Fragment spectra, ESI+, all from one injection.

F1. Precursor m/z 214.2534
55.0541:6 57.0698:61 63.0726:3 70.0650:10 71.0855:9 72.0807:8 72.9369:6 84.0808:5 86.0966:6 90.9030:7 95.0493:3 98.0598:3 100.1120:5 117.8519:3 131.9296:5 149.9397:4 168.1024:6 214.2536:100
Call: Main product ions: 100.1120 C6H14N+, 86.0966 C5H12N+, 72.0807 C4H10N+, 71.0855 C5H11+, 57.0698 C4H9+, 55.0541 C4H7+. C14H32N+; most likely C14H31N as [M+H]+. No structure assigned. Likely class: Organonitrogen compounds. Elutes at 8.7 min.
Ranked candidates for C14H31N [M+H]+: N-methyltridecan-1-amine, CCCCCCCCCCCCCNC, p=16% | not listed, p=84%

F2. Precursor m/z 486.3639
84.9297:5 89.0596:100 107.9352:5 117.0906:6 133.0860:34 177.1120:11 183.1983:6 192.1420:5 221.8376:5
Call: Main product ions: 117.0906 C6H13O2+, 89.0596 C4H9O2+. Tentatively CCCCCCCOCCOCCOCCOCCOCCOCCOCCOCCO (C23H48O9, [M+NH4]+). Likely class: Organooxygen compounds. Elutes at 8.9 min.
Ranked candidates for C23H48O9 [M+NH4]+: CCCCCCCOCCOCCOCCOCCOCCOCCOCCOCCO, p=50% | CCC(C)CCCOCCOCCOCCOCCOCCOCCOCCOCCO, p=7% | not listed, p=43%

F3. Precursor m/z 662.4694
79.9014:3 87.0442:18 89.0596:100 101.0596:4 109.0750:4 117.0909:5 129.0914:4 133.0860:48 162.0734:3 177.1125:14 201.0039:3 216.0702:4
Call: Fragment formulas: 117.0909 C6H13O2+, 101.0596 C5H9O2+, 89.0596 C4H9O2+, 87.0442 C4H7O2+. C31H68NO13+; most likely C31H64O13 as [M+NH4]+. No structure assigned. Elutes at 8.9 min.
Ranked candidates for C31H64O13 [M+NH4]+: CCCCCCCOCCOCCOCCOCCOCCOCCOCCOCCOCCOCCOCCOCCO, p=19% | CC(CO)OCC(C)OCC(C)OCC(C)OCC(C)OCC(C)OCC(C)OCCOCCOCCOCCOCCO (in silico), p=7% | not listed, p=74%

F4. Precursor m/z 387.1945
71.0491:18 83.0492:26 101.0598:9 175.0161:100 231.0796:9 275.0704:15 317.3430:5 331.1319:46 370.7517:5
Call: Precursor loses C4H8 to 331.1319. Fragments with one fitting formula: 101.0598 C5H9O2+, 83.0492 C5H7O+, 71.0491 C4H7O+. Elutes at 9.2 min.

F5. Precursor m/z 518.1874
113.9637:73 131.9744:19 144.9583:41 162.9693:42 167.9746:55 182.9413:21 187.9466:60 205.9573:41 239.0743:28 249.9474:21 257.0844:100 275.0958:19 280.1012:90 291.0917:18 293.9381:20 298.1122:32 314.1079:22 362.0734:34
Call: Likely iron adduct ion: FeC16H38N4O11+. Elutes at 9.1 min.

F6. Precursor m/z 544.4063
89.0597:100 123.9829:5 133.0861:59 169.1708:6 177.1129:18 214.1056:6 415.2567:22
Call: Tentatively CCCCCCCCOCCOCCOCCOCCOCCOCCOCCOCCOCCO (C26H54O10, [M+NH4]+). Likely class: Organooxygen compounds. Elutes at 9.2 min.
Ranked candidates for C26H54O10 [M+NH4]+: CCCCCCCCOCCOCCOCCOCCOCCOCCOCCOCCOCCO, p=64% | CCCCC(CC)COCCOCCOCCOCCOCCOCCOCCOCCOCCO, p=4% | not listed, p=32%

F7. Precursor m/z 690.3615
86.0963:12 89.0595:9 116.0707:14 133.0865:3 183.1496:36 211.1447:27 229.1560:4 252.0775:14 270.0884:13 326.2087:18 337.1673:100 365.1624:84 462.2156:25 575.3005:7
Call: Fragments with one fitting formula: 116.0707 C5H10NO2+, 89.0595 C4H9O2+, 86.0963 C5H12N+. Elutes at 9.2 min.

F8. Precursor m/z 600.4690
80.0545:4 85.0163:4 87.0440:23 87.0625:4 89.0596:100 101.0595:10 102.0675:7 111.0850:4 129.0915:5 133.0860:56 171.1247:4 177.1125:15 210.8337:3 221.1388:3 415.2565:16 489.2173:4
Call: [M+NH4]+ of C30H62O10; probably Polidocanol, CCCCCCCCCCCCOCCOCCOCCOCCOCCOCCOCCOCCOCCO or a near isomer. Likely class: Organooxygen compounds. Elutes at 9.0 min.
Ranked candidates for C30H62O10 [M+NH4]+: Polidocanol, CCCCCCCCCCCCOCCOCCOCCOCCOCCOCCOCCOCCOCCO, p=84% | not listed, p=16%

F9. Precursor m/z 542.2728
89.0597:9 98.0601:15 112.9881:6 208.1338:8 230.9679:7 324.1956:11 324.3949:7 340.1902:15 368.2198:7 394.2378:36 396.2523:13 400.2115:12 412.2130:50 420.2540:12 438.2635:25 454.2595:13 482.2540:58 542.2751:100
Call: Assigned ions: 482.2540 C28H36NO6+, 438.2635 C27H36NO4+, 412.2130 C24H30NO5+, 394.2378 C25H32NO3+, 340.1902 C21H26NO3+, 98.0601 C5H8NO+. [M+Na]+ of C28H41NO8; a weak lead is Thailanstatin D, CC(=O)OC(C)C=CC(=O)NC1CC(C)C(CC=C(C)C=CC2CC3(CO3)CC(CC(=O)O)O2)OC1C or something close to it. Elutes at 8.3 min.
Ranked candidates for C28H41NO8 [M+Na]+: Thailanstatin D, CC(=O)OC(C)C=CC(=O)NC1CC(C)C(CC=C(C)C=CC2CC3(CO3)CC(CC(=O)O)O2)OC1C, p=28% | Spliceostatin D, C=C1CC(CC(=O)O)OC(C=CC(C)=CCC2OC(C)C(NC(=O)C=CC(C)OC(C)=O)CC2C)C1O, p=7% | C=C1OC12CC(C)(O)OC(C=CC(C)=CCC1OC(C)C(NC(=O)C=CC(C)OC(C)=O)CC1C)C2O, p=5% | not listed, p=60%

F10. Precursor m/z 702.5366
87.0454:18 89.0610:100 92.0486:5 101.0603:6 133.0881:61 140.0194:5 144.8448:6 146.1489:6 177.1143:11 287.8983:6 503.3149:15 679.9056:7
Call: Ion formula probably C35H76NO12+. Elutes at 8.9 min.

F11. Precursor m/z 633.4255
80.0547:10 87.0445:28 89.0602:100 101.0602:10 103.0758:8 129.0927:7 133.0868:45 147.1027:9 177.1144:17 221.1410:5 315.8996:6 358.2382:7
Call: Ion formula probably C29H62NO13+. What was isolated is the M+1 isotope of that ion. Elutes at 8.7 min.

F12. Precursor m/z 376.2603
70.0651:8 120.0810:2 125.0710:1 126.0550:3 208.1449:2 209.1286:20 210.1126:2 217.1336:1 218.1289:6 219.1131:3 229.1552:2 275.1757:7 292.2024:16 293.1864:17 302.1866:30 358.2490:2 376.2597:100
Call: Fragments: 302.1866 C17H24N3O2+, 293.1864 C16H25N2O3+, 292.2024 C16H26N3O2+, 209.1286 C11H17N2O2+. Tentatively CC(C)(C)C(=O)Nc1cc(NC(=O)C(C)(C)C)cc(NC(=O)C(C)(C)C)c1 (C21H33N3O3, [M+H]+). Likely class: Benzene and substituted derivatives. Elutes at 8.9 min.
Ranked candidates for C21H33N3O3 [M+H]+: CC(C)(C)C(=O)Nc1cc(NC(=O)C(C)(C)C)cc(NC(=O)C(C)(C)C)c1, p=69% | not listed, p=31%

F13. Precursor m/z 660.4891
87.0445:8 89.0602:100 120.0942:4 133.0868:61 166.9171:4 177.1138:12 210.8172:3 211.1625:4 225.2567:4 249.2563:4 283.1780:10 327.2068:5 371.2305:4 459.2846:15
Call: Ion formula probably C32H70NO12+. A better scan would help confirm this. Elutes at 9.1 min.

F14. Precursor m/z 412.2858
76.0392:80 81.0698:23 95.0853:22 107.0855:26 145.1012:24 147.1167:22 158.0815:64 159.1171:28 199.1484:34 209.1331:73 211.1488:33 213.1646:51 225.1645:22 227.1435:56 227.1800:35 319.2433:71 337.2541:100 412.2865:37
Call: Fragment formulas: 227.1435 C16H19O+, 209.1331 C16H17+, 158.0815 C7H12NO3+, 76.0392 C2H6NO2+. C26H38NO3+; most likely C26H41NO5 as [M+H-2H2O]+. No structure assigned. Likely class: Steroids and steroid derivatives. Elutes at 7.4 min.

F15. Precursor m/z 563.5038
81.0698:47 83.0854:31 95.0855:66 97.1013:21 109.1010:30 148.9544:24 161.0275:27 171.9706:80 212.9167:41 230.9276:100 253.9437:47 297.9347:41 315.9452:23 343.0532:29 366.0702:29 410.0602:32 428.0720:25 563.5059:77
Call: Ion formula probably C36H67O4+. A better scan would help confirm this. Much of the strong signal is not assigned to this ion. Elutes at 9.1 min.

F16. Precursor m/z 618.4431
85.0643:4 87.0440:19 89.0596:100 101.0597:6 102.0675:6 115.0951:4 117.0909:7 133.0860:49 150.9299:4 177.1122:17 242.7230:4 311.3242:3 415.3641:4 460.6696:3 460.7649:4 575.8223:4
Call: Fragment formulas: 89.0596 C4H9O2+, 87.0440 C4H7O2+. C29H64NO12+; most likely C29H60O12 as [M+NH4]+. No structure assigned. Likely class: Organooxygen compounds. Elutes at 8.9 min.
Ranked candidates for C29H60O12 [M+NH4]+: CC(CO)OCC(C)OCC(C)OCC(C)OCC(C)OCC(C)OCC(C)OCCOCCOCCOCCO (in silico), p=10% | not listed, p=90%

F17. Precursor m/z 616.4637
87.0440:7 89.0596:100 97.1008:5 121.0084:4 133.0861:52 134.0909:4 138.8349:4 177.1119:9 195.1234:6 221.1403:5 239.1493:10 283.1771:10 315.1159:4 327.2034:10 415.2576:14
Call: Fragments: 239.1493 C10H23O6+, 89.0596 C4H9O2+, 87.0440 C4H7O2+. [M+NH4]+ of C30H62O11; a weak lead is CCCCCCCCCCOCCOCCOCCOCCOCCOCCOCCOCCOCCOCCO or something close to it. Likely class: Organooxygen compounds. Elutes at 9.1 min.
Ranked candidates for C30H62O11 [M+NH4]+: CCCCCCCCCCOCCOCCOCCOCCOCCOCCOCCOCCOCCOCCO, p=34% | not listed, p=66%

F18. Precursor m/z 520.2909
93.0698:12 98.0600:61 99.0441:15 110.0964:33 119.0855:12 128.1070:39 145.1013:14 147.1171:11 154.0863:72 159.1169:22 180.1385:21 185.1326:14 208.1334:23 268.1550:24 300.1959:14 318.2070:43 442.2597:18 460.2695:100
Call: Assigned ions: 460.2695 C26H38NO6+, 154.0863 C8H12NO2+. [M+H]+ of C28H41NO8; a weak lead is CC(=O)OC(C)C=CC(=O)NC1CC(C)C(CC=C(C)C=CC2OC(CC=O)CC3(CO3)C2O)OC1C or something close to it. Elutes at 8.3 min.
Ranked candidates: Thailanstatin D, CC(=O)OC(C)C=CC(=O)NC1CC(C)C(CC=C(C)C=CC2CC3(CO3)CC(CC(=O)O)O2)OC1C as [M+H]+, p=20% | CC(=O)OC(C)C=CC(=O)NC1CC(C)C(CC=C(C)C=CC2OC(CC(=O)O)CC(CO)C2O)OC1C as [M+H-H2O]+, p=4% | CC(=O)OC(C)C=CC(=O)NC1CC(C)C(CC=C(C)C=CC2OC(CC=O)CC3(CO3)C2O)OC1C as [M+H]+, p=4% | not listed, p=72%

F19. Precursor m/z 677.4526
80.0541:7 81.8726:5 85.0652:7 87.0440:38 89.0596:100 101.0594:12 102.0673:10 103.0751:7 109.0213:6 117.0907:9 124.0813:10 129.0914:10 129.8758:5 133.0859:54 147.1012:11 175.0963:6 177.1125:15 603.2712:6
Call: Fragments with one fitting formula: 101.0594 C5H9O2+, 89.0596 C4H9O2+, 87.0440 C4H7O2+. Often a marker: 89.0596 (polyethylene glycol unit); isomers are possible. Elutes at 8.6 min.

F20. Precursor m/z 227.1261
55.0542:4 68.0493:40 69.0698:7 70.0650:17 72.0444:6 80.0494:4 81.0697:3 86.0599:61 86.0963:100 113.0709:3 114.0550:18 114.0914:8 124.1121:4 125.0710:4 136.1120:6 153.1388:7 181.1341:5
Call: Tentative formulas, best first: C8H15N6O2+, score 0.08. Fragments with one fitting formula: 86.0963 C5H12N+, 70.0650 C4H8N+, 68.0493 C4H6N+. Often a marker: 86.0963 (leucine or isoleucine immonium), 70.0650 (proline immonium); isomers are possible. Elutes at 7.2 min.

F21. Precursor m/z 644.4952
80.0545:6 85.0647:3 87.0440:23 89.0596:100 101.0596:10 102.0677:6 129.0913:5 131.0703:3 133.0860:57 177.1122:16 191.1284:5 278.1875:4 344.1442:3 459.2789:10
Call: Fragment formulas: 459.2789 C20H43O11+, 89.0596 C4H9O2+, 87.0440 C4H7O2+. C32H70NO11+; most likely C32H66O11 as [M+NH4]+. No structure assigned. Likely class: Organooxygen compounds. Elutes at 9.0 min.
Ranked candidates for C32H66O11 [M+NH4]+: CCCCCCCCCCCCOCCOCCOCCOCCOCCOCCOCCOCCOCCOCCO, p=37% | CC(C)CC(C)CC(CC(C)C)OCCOCCOCCOCCOCCOCCOCCOCCOCCOCCO, p=6% | CCCCCCCCCCC(C)OCCOCCOCCOCCOCCOCCOCCOCCOCCOCCO (in silico), p=4% | not listed, p=53%

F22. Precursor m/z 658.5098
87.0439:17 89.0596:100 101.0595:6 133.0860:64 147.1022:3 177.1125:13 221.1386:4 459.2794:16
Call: Fragment formulas: 459.2794 C20H43O11+, 89.0596 C4H9O2+, 87.0439 C4H7O2+. C33H72NO11+; most likely C33H68O11 as [M+NH4]+. No structure assigned. Likely class: Organooxygen compounds. Elutes at 9.1 min.
Ranked candidates for C33H68O11 [M+NH4]+: C13-Alcohol-10-ethoxylate, CCCCCCCCCCCCCOCCOCCOCCOCCOCCOCCOCCOCCOCCOCCO, p=23% | CCCCCCCCCCCC(C)OCCOCCOCCOCCOCCOCCOCCOCCOCCOCCO, p=20% | CC(C)CCCCCCCCCCOCCOCCOCCOCCOCCOCCOCCOCCOCCOCCO, p=5% | not listed, p=52%

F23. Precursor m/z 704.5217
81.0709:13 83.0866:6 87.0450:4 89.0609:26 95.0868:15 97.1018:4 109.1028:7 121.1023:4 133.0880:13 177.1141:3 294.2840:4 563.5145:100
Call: Main product ions: 563.5145 C33H72O4P+, 97.1018 C7H13+. C38H75NO8P+; most likely C38H74NO8P as [M+H]+. No structure assigned. Likely class: Glycerophospholipids. Elutes at 9.0 min.
Ranked candidates for C38H74NO8P [M+H]+: CCCCCCCCCCCCCCCC(=O)OCC(COP(=O)(O)OCCN)OC(=O)CCCCCCCC1CC1CCCCCC, p=11% | CCCCCCCCCCCCCCCC(=O)OC(COC(=O)CCCCCCCC1CC1CCCCCC)COP(=O)(O)OCCN, p=5% | not listed, p=84%

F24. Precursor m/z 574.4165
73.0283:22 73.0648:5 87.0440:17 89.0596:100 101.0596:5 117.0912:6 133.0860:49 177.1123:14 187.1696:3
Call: Main product ions: 89.0596 C4H9O2+, 73.0283 C3H5O2+. Tentatively CCCCCCCOCCOCCOCCOCCOCCOCCOCCOCCOCCOCCO (C27H56O11, [M+NH4]+). Likely class: Organooxygen compounds. Elutes at 8.9 min.
Ranked candidates for C27H56O11 [M+NH4]+: CCCCCCCOCCOCCOCCOCCOCCOCCOCCOCCOCCOCCO, p=51% | not listed, p=49%

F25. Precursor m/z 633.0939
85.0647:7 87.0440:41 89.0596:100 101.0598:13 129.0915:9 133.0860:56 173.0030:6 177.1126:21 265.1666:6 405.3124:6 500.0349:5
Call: Fragments with one fitting formula: 101.0598 C5H9O2+, 89.0596 C4H9O2+, 87.0440 C4H7O2+. Often a marker: 89.0596 (polyethylene glycol unit); isomers are possible. Elutes at 8.6 min.

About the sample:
Mass spectrometer: Orbitrap ID-X
Run type: blank
Method: Orbitrap ID-X LC-MS/MS
Data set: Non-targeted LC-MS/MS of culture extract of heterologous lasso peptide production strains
